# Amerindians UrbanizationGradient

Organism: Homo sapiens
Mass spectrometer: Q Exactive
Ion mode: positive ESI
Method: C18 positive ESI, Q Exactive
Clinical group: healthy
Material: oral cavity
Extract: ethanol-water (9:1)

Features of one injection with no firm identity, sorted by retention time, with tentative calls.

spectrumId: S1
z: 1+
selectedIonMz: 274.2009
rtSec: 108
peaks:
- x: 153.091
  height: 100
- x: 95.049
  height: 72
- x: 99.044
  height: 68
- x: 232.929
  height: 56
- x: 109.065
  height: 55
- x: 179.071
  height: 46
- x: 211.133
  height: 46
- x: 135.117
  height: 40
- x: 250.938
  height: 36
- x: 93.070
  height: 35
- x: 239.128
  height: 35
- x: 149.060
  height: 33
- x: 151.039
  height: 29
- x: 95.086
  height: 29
Ion formula C14H28NO4+; adduct and structure open. This scan alone may not settle the call.
Peak assignments: 93.070: C7H9+; 95.049: C6H7O+; 95.086: C7H11+; 99.044: C5H7O2+; 109.065: C7H9O+; 149.060: C9H9O2+; 211.133: C12H19O3+ loss of C2H9NO

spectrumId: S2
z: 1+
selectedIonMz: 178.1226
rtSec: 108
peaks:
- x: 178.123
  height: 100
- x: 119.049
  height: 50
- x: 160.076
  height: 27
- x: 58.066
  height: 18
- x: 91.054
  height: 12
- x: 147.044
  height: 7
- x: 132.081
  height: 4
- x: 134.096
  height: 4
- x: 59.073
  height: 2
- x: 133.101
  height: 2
Ion C11H16NO+, likely [M]+ of C11H16NO; structure open.
Chance of each structure for C11H16NO [M]+: (2-formylphenyl)methyl-trimethylazanium, C[N+](C)(C)Cc1ccccc1C=O: 19%; (3-formylphenyl)methyl-trimethylazanium, C[N+](C)(C)Cc1cccc(C=O)c1: 5%; trimethyl(phenacyl)azanium, C[N+](C)(C)CC(=O)c1ccccc1: 3%; something else: 73%
Peak assignments: 58.066: C3H8N+; 91.054: C7H7+ loss of C4H9NO; 119.049: C8H7O+ loss of C3H9N; 132.081: C9H10N+ loss of C2H6O; 134.096: C9H12N+ loss of C2H4O; 178.123: C11H16NO+ (precursor)

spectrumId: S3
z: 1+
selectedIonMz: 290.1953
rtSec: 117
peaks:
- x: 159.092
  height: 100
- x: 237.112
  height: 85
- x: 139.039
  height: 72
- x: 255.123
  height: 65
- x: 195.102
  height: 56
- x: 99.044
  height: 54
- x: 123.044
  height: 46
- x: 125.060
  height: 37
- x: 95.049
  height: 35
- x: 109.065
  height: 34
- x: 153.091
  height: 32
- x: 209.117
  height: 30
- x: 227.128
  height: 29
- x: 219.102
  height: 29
Tentative composition C14H28NO5+. This scan alone may not settle the call.
Peak assignments: 95.049: C6H7O+; 99.044: C5H7O2+; 109.065: C7H9O+; 123.044: C7H7O2+; 125.060: C7H9O2+; 139.039: C7H7O3+; 153.091: C9H13O2+; 195.102: C11H15O3+ loss of C3H13NO2; 209.117: C12H17O3+ loss of C2H11NO2; 227.128: C12H19O4+ loss of C2H9NO
